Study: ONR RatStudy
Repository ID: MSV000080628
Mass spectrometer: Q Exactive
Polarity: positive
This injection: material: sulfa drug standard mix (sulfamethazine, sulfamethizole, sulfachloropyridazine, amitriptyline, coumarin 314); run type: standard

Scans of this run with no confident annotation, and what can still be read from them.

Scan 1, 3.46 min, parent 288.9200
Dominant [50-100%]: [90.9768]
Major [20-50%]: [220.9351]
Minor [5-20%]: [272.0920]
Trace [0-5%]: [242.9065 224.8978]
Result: Likely inorganic or metal-containing ion. This scan alone may not settle the call. Estimated probability 0.74.

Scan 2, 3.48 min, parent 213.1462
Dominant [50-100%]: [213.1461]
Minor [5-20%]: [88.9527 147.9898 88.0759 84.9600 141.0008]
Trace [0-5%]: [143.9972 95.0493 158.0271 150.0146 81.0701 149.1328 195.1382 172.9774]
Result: The ion is C10H22NaO3+. Another ion of the same compound would help confirm this.

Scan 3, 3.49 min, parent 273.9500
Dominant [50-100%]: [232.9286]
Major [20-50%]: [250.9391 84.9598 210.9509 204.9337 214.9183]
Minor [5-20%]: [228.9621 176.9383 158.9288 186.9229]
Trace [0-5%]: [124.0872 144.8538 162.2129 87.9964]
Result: Likely inorganic or metal-containing ion. Estimated probability 0.80.

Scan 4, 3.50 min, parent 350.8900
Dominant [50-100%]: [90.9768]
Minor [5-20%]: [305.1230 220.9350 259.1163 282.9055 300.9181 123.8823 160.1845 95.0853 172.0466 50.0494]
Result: Likely inorganic or metal-containing ion. This scan alone may not settle the call. Estimated probability 0.56.

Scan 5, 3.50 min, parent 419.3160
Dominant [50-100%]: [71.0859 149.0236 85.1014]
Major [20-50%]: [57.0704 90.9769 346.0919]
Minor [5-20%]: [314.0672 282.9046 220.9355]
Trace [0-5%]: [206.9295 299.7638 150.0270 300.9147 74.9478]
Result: Ion C26H43O4+, likely [M+H]+ of C26H42O4; structure open. Likely class: Benzene and substituted derivatives. Estimated probability 0.95.
Ranked candidates for C26H42O4 [M+H]+: 30% Diisononyl phthalate, CC(C)CCCCCCOC(=O)c1ccccc1C(=O)OCCCCCCC(C)C; 5% Bis(3,5,5-trimethylhexyl) phthalate, CC(CCOC(=O)c1ccccc1C(=O)OCCC(C)CC(C)(C)C)CC(C)(C)C; 3% bis(2,4-dimethylheptyl) benzene-1,2-dicarboxylate, CCCC(C)CC(C)COC(=O)c1ccccc1C(=O)OCC(C)CC(C)CCC; 62% not listed

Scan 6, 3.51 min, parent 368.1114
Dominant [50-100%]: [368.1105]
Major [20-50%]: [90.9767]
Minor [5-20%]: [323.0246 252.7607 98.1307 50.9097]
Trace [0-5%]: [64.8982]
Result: The ion is C18H19NNaO6+. Another ion of the same compound would help confirm this.

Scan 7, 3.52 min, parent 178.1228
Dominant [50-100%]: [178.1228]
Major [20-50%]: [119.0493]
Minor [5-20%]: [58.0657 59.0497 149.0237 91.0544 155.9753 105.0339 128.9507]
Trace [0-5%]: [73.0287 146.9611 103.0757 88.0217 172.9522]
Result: Assigned ions: 119.0493 C8H7O+, 105.0339 C7H5O+, 91.0544 C7H7+, 59.0497 C3H7O+, 58.0657 C3H8N+. [M]+ of C11H16NO; best candidate, uncertain: trimethyl(phenacyl)azanium, C[N+](C)(C)CC(=O)c1ccccc1. Estimated probability 0.61.
Ranked candidates for C11H16NO [M]+: 61% trimethyl(phenacyl)azanium, C[N+](C)(C)CC(=O)c1ccccc1; 39% not listed

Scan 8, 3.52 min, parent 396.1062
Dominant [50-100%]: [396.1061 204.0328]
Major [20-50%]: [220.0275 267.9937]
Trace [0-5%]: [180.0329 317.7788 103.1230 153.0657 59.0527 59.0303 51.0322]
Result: Ion formula probably C19H19NNaO7+. Another ion of the same compound would help confirm this.

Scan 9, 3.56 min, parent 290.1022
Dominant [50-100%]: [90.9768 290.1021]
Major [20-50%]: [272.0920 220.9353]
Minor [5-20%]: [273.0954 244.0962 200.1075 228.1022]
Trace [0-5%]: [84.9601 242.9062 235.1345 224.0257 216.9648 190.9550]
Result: Ion formula probably C15H16NO5+. Another ion of the same compound would help confirm this.

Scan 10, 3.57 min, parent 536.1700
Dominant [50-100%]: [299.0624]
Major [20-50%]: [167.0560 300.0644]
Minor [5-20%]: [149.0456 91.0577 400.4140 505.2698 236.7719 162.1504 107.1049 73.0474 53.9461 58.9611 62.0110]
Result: Likely siloxane background ion. Estimated probability 0.95.

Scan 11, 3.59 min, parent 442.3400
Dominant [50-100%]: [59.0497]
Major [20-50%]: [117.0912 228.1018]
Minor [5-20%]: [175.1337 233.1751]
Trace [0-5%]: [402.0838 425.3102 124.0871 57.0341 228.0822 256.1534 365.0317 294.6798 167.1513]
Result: [M+NH4]+ of C21H44O8, probably PPG (7), CC(O)COC(C)COC(C)COC(C)COC(C)COC(C)COC(C)CO. Likely class: Organooxygen compounds. Estimated probability 0.84.
Ranked candidates for C21H44O8 [M+NH4]+: 84% PPG (7), CC(O)COC(C)COC(C)COC(C)COC(C)COC(C)COC(C)CO; 3% CC(O)COCC(C)OCC(C)OCC(C)OCC(C)OCC(C)OCC(C)O; 13% not listed

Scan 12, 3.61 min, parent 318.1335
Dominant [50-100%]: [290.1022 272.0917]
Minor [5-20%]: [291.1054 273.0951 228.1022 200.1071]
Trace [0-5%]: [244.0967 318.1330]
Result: Main product ions: 290.1022 C15H16NO5+, 272.0917 C15H14NO4+. Ion C17H20NO5+, likely [M+H]+ of C17H19NO5; structure open. Estimated probability 0.88.

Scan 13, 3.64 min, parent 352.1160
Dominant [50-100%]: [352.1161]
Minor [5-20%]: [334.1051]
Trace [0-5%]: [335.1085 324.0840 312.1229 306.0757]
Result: Main product ions: 334.1051 C18H17NNaO4+, 324.0840 C16H15NNaO5+. Ion C18H19NNaO5+, likely [M+Na]+ of C18H19NO5; structure open. Estimated probability 0.74.

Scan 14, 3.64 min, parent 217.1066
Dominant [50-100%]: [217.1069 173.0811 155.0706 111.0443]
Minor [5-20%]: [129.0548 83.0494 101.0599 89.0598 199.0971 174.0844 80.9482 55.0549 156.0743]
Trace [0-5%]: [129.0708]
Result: Peaks explained: 173.0811 C8H13O4+, 155.0706 C8H11O3+, 129.0548 C6H9O3+, 111.0443 C6H7O2+, 101.0599 C5H9O2+, 83.0494 C5H7O+. [M+H]+ of C10H16O5; a weak lead is Lactone G (AA-DEG), O=C1CCCCC(=O)OCCOCCO1 or something close to it. Estimated probability 0.62.
Ranked candidates for C10H16O5 [M+H]+: 49% Lactone G (AA-DEG), O=C1CCCCC(=O)OCCOCCO1; 51% not listed

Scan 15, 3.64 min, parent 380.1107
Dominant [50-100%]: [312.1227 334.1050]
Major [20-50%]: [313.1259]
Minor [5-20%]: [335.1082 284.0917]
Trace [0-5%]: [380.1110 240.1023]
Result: Ion C19H19NNaO6+, likely [M+Na]+ of C19H19NO6; structure open. Another ion of the same compound would help confirm this. Estimated probability 0.82.
